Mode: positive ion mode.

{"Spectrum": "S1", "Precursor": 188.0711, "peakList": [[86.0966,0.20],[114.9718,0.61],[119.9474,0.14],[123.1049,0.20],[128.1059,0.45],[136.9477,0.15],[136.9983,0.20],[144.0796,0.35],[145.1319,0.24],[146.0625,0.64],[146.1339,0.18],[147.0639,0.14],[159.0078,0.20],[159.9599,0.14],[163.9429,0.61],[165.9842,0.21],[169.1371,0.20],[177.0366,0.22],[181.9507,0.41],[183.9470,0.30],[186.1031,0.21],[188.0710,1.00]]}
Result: Ion formula C11H10NO2+; adduct and structure open. This scan alone may not settle the call. Retention time: 86 s.

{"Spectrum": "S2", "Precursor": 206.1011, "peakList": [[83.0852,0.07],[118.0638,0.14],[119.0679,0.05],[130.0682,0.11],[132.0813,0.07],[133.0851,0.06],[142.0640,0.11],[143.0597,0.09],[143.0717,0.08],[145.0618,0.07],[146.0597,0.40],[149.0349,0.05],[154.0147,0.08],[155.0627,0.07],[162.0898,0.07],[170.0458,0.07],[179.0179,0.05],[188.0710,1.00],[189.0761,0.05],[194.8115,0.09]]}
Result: By mass alone: 132.0813 C9H10N+. Retention time: 86 s.

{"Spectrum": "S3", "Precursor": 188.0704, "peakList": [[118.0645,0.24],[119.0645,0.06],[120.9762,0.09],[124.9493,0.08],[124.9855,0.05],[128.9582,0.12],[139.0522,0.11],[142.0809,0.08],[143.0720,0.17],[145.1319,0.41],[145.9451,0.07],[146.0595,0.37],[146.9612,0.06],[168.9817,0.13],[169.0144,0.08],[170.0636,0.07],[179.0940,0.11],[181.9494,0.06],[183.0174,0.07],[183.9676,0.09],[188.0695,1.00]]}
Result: Ion formula C11H10NO2+; adduct and structure open. Retention time: 88 s.

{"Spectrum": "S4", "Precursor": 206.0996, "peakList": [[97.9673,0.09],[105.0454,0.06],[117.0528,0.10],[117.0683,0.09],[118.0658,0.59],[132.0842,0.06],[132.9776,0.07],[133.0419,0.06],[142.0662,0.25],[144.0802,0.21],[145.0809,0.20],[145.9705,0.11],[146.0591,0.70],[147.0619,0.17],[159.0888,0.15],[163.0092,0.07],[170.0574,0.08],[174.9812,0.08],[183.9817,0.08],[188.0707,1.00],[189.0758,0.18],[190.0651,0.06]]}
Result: By mass alone: 144.0802 C10H10N+, 118.0658 C8H8N+. Retention time: 88 s.

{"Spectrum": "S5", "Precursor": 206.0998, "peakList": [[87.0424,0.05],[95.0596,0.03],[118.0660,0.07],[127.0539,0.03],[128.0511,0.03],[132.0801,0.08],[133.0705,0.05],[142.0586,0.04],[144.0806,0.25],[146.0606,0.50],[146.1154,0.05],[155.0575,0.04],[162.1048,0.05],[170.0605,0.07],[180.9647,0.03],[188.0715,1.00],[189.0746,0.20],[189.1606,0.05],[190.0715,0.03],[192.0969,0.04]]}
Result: By mass alone: 144.0806 C10H10N+, 132.0801 C9H10N+. Retention time: 90 s.

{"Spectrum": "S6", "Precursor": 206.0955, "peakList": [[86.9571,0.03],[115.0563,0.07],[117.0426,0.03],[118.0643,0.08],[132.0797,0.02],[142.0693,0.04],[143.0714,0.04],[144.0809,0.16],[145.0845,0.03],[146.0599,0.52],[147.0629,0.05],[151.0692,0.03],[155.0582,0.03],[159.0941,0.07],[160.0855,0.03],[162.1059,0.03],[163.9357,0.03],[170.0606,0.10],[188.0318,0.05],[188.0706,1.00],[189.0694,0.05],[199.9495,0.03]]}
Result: By mass alone: 144.0809 C10H10N+. Retention time: 93 s.

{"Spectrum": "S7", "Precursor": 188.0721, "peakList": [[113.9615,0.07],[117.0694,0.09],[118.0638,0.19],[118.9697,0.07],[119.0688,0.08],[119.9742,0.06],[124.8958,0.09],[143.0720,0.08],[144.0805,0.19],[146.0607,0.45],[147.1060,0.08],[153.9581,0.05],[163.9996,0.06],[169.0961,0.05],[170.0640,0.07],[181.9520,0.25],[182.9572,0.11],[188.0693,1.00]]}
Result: Precursor loses C2H2O to 146.0607. By mass alone: 144.0805 C10H10N+, 117.0694 C9H9+. Retention time: 95 s.

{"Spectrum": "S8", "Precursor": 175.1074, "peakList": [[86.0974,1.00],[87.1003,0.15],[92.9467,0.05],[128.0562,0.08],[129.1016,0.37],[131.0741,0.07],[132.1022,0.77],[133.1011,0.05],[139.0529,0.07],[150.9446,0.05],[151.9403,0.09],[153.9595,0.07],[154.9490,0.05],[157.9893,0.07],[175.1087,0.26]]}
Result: Ion formula C7H15N2O3+; adduct and structure open. This scan alone may not settle the call. Retention time: 123 s.

{"Spectrum": "S9", "Precursor": 241.1183, "peakList": [[84.0803,0.05,"C5H10N+"],[124.0443,0.05],[134.0959,0.95,"C9H12N+"],[135.0981,0.09],[138.0922,0.08],[157.9727,0.05],[172.9530,0.04],[182.9637,0.07],[189.0579,0.04],[194.1280,0.05],[197.1280,1.00,"C10H17N2O2+ loss of CO2"],[198.1314,0.04],[205.0919,0.06],[216.9322,0.06],[233.9335,0.04],[234.0130,0.04],[235.0495,0.04]]}
Result: C11H17N2O4+; most likely C11H16N2O4 as [M+H]+. No structure assigned. Class: Carboxylic acids and derivatives. This scan alone may not settle the call. Retention time: 123 s.
Possible structures for C11H16N2O4 [M+H]+ (probability): 0.11 NC(CCCCn1cccc1C(=O)O)C(=O)O (in silico); 0.89 something else

{"Spectrum": "S10", "Precursor": 241.1167, "peakList": [[119.0723,0.06],[125.0935,0.07],[130.0867,0.08,"C6H12NO2+"],[134.0965,0.68,"C9H12N+"],[135.1013,0.20],[150.0900,0.06],[170.9168,0.05],[172.9570,0.05],[187.9657,0.07],[197.1284,1.00,"C10H17N2O2+ loss of CO2"],[198.0997,0.05],[198.1258,0.06],[209.1328,0.06],[219.0684,0.10],[223.1066,0.06,"C11H15N2O3+ loss of H2O"]]}
Result: C11H17N2O4+; most likely C11H16N2O4 as [M+H]+. No structure assigned. Retention time: 124 s.

{"Spectrum": "S11", "Precursor": 175.1072, "peakList": [[86.0957,0.82,"C5H12N+ loss of C2H3NO3"],[91.0506,0.04,"C2H7N2O2+ loss of C5H8O"],[129.0682,0.05],[129.1003,0.30],[130.1055,0.05],[131.9066,0.03],[132.1015,1.00,"C6H14NO2+ loss of HNCO"],[133.1046,0.04],[134.0480,0.04],[137.9911,0.04],[150.0218,0.06],[150.9659,0.04],[151.9447,0.07],[157.0520,0.03],[157.1000,0.03],[167.0240,0.05],[169.9808,0.06],[175.1078,0.12,"C7H15N2O3+ (precursor)"]]}
Result: C7H15N2O3+; most likely C7H14N2O3 as [M+H]+. No structure assigned. Class: Carboxylic acids and derivatives. This scan alone may not settle the call. Retention time: 128 s.
Possible structures for C7H14N2O3 [M+H]+ (probability): 0.32 2-(carbamoylamino)-3-methylpentanoic acid, CCC(C)C(NC(N)=O)C(=O)O; 0.03 CC(C)CC(NC(N)=O)C(=O)O; 0.65 something else

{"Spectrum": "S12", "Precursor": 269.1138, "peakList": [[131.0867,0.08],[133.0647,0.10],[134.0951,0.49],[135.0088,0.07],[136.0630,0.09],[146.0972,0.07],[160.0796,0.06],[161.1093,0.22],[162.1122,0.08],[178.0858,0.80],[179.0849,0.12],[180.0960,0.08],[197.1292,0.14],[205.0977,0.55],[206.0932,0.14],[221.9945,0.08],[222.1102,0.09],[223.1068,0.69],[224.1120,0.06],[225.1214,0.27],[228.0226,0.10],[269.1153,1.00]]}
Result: Precursor loses CH2O2 to 223.1068, CH2O2 + H2O to 205.0977. Candidate ion formulas, none certain: C12H17N2O5+ 0.63. If right, neutral C12H16N2O5, [M+H]+. Under C12H17N2O5+: peaks explained: 223.1068 C11H15N2O3+, 205.0977 C11H13N2O2+, 197.1292 C10H17N2O2+, 178.0858 C10H12NO2+, 133.0647 C9H9O+. Retention time: 132 s.

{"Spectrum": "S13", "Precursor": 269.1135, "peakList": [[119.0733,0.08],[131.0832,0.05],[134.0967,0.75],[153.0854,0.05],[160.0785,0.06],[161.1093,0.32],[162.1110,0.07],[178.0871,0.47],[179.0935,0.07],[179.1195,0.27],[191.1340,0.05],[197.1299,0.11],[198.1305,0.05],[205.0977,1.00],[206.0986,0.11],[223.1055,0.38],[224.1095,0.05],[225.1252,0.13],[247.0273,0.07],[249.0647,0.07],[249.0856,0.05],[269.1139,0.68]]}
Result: Ion formula probably C12H17N2O5+. This scan alone may not settle the call. Retention time: 132 s.

{"Spectrum": "S14", "Precursor": 311.1330, "peakList": [[87.0438,0.05,"C4H7O2+"],[103.0383,1.00,"C4H7O3+"],[103.0747,0.21,"C5H11O2+"],[120.0776,0.07],[133.0865,0.06,"C6H13O3+"],[137.0546,0.07],[139.0877,0.06],[147.0628,0.10],[172.0729,0.07],[182.0964,0.05],[187.0923,0.07],[191.0902,0.23,"C8H15O5+"],[196.0523,0.06],[197.0150,0.08],[236.1201,0.06],[250.9793,0.05],[253.1681,0.06],[265.1299,0.24],[266.1296,0.05],[283.0349,0.06],[297.1432,0.07],[304.0338,0.08]]}
Result: Ion formula probably C12H23O9+. Retention time: 132 s.

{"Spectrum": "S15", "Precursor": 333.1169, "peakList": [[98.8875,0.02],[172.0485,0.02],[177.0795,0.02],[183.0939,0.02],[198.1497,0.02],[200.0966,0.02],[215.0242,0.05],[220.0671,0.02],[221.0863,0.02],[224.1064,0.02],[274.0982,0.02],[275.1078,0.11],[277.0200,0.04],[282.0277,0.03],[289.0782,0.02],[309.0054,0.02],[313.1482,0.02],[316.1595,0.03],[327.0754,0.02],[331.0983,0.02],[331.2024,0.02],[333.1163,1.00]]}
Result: Ion formula probably C12H22NaO9+. This scan alone may not settle the call. Retention time: 134 s.

{"Spectrum": "S16", "Precursor": 327.2016, "peakList": [[87.0455,0.04],[89.0592,0.89,"C4H9O2+ from *CCOCCO"],[90.0659,0.03],[107.0711,0.05],[109.0298,0.02],[133.0860,1.00,"C6H13O3+ from *CCOCCOCCO"],[134.0884,0.17],[149.0243,0.03],[177.1110,0.41,"C8H17O4+ from *CCOCCOCCOCCO"],[178.1144,0.03],[201.0930,0.02],[213.9820,0.03],[221.1377,0.09,"C10H21O5+ from *CCOCCOCCOCCOCCO"],[222.1537,0.03],[232.0262,0.02],[239.1504,0.10],[283.1800,0.05],[309.1821,0.07],[311.1839,0.03],[321.8260,0.03],[325.1790,0.04],[327.2023,0.87,"C14H31O8+ (precursor)"]]}
Result: C14H30O8, seen as [M+H]+; assigned to heptaethylene glycol, OCCOCCOCCOCCOCCOCCOCCO. Class: Organooxygen compounds. This scan alone may not settle the call. Retention time: 140 s.
Possible structures for C14H30O8 [M+H]+ (probability): 0.92 heptaethylene glycol, OCCOCCOCCOCCOCCOCCOCCO; 0.08 something else

{"Spectrum": "S17", "Precursor": 209.0916, "peakList": [[103.0517,0.02],[104.0574,0.02],[119.0465,0.03],[120.0807,1.00,"C8H10N+ loss of C2H3NO3"],[121.0829,0.10],[122.0267,0.02],[131.0454,0.04],[145.0950,0.03],[146.0919,0.02],[149.0020,0.02],[149.0646,0.04],[150.0593,0.04],[152.1006,0.03],[163.0861,0.06,"C9H11N2O+ loss of CH2O2"],[166.0889,0.67],[167.0376,0.03],[167.0609,0.03],[167.0891,0.09],[203.0245,0.02]]}
Result: Ion formula probably C10H13N2O3+. The call may need more than this one scan. Retention time: 145 s.
Possible structures for C10H12N2O3 [M+H]+ (probability): 0.46 N-carbamoylphenylalanine, NC(=O)NC(Cc1ccccc1)C(=O)O; 0.54 something else

{"Spectrum": "S18", "Precursor": 186.1120, "peakList": [[86.0947,0.06],[87.0455,0.07],[112.0725,0.05],[116.9720,0.04],[117.9793,0.06],[140.1071,0.21,"C8H14NO+ loss of CH2O2"],[145.9550,0.03],[149.0969,0.05],[158.9936,0.05],[161.9637,0.06],[163.9378,0.06],[167.0690,0.05],[168.0659,0.08],[168.1016,1.00,"C9H14NO2+ loss of H2O"],[169.1100,0.06],[181.1222,0.05],[181.9518,0.08],[186.1142,0.48,"C9H16NO3+ (precursor)"]]}
Result: C9H16NO3+; most likely C9H15NO3 as [M+H]+. No structure assigned. This scan alone may not settle the call. Retention time: 146 s.
Possible structures for C9H15NO3 [M+H]+ (probability): 0.21 Ecgonine, CN1C2CCC1C(C(=O)O)C(O)C2; 0.03 prima-1, O=C1C2CCN(CC2)C1(CO)CO; 0.76 something else

{"Spectrum": "S19", "Precursor": 271.0320, "peakList": [[92.0496,0.08,"C6H6N+ from *c1ccc(N)cc1"],[108.0440,0.08,"C6H6NO+"],[114.8622,0.02],[116.0283,0.05,"C3H6N3S+"],[127.0739,0.02],[156.0112,1.00,"C6H6NO2S+ from *S(=O)(=O)c1ccc(N)cc1"],[157.0133,0.14],[158.0151,0.03],[179.1115,0.02],[187.1473,0.02],[189.1764,0.02],[193.0946,0.03],[197.1375,0.03],[203.1434,0.02],[219.9494,0.02],[231.0891,0.03],[248.0728,0.04],[250.9681,0.02],[256.0454,0.02],[265.0714,0.02],[269.1649,0.03],[271.0319,0.73,"C9H11N4O2S2+ (precursor)"]]}
Result: Likely sulfamethizole, Cc1nnc(NS(=O)(=O)c2ccc(N)cc2)s1 (C9H10N4O2S2, [M+H]+). Class: Benzene and substituted derivatives. Retention time: 148 s.
Possible structures for C9H10N4O2S2 [M+H]+ (probability): 0.89 sulfamethizole, Cc1nnc(NS(=O)(=O)c2ccc(N)cc2)s1; 0.11 something else

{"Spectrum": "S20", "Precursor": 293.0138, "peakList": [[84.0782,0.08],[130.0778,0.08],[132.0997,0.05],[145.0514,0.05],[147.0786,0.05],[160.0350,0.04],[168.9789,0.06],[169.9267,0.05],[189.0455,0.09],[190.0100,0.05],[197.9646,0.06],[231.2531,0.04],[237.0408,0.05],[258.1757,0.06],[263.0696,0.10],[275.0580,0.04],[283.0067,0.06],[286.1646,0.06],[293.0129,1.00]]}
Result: Ion formula probably C9H10N4NaO2S2+. This scan alone may not settle the call. Retention time: 150 s.

{"Spectrum": "S21", "Precursor": 432.2812, "peakList": [[89.0595,0.29,"C4H9O2+ from *CCOCCO"],[133.0862,0.35,"C6H13O3+ from *CCOCCOCCO"],[134.0879,0.02],[177.1127,0.17,"C8H17O4+ from *CCOCCOCCOCCO"],[178.1151,0.02],[221.1396,0.09],[265.1692,0.02],[327.1986,0.03],[371.2287,0.04],[415.2540,1.00,"C18H39O10+ loss of NH3"],[416.2565,0.17],[417.2584,0.02],[432.2807,0.32,"C18H42NO10+ (precursor)"]]}
Result: Likely Nonaethylene glycol, OCCOCCOCCOCCOCCOCCOCCOCCOCCO (C18H38O10, [M+NH4]+). Class: Organooxygen compounds. Retention time: 156 s.
Possible structures for C18H38O10 [M+NH4]+ (probability): 0.87 Nonaethylene glycol, OCCOCCOCCOCCOCCOCCOCCOCCOCCO; 0.13 something else

{"Spectrum": "S22", "Precursor": 432.2805, "peakList": [[89.0593,0.27,"C4H9O2+ from *CCOCCO"],[133.0855,0.33,"C6H13O3+ from *CCOCCOCCO"],[177.1119,0.17,"C8H17O4+ from *CCOCCOCCOCCO"],[221.1385,0.06,"C10H21O5+ from *CCOCCOCCOCCOCCO"],[265.1665,0.03],[283.1748,0.03],[327.2029,0.03],[371.2292,0.03],[415.2533,1.00,"C18H39O10+ loss of NH3"],[416.2566,0.18],[417.2604,0.04],[432.2802,0.35,"C18H42NO10+ (precursor)"]]}
Result: Likely Nonaethylene glycol, OCCOCCOCCOCCOCCOCCOCCOCCOCCO (C18H38O10, [M+NH4]+). Class: Organooxygen compounds. Retention time: 156 s.
Possible structures for C18H38O10 [M+NH4]+ (probability): 0.87 Nonaethylene glycol, OCCOCCOCCOCCOCCOCCOCCOCCOCCO; 0.13 something else

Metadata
Source: Homo sapiens
Instrument: maXis impact HD
Preparation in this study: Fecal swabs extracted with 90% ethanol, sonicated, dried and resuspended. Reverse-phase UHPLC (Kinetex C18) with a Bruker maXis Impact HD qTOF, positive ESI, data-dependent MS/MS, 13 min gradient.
Extract: 90% ethanol-water
Method: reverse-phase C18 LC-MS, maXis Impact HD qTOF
Material: stool (fecal swab)
Dataset: American Gut Phase 1 - Metabolomics
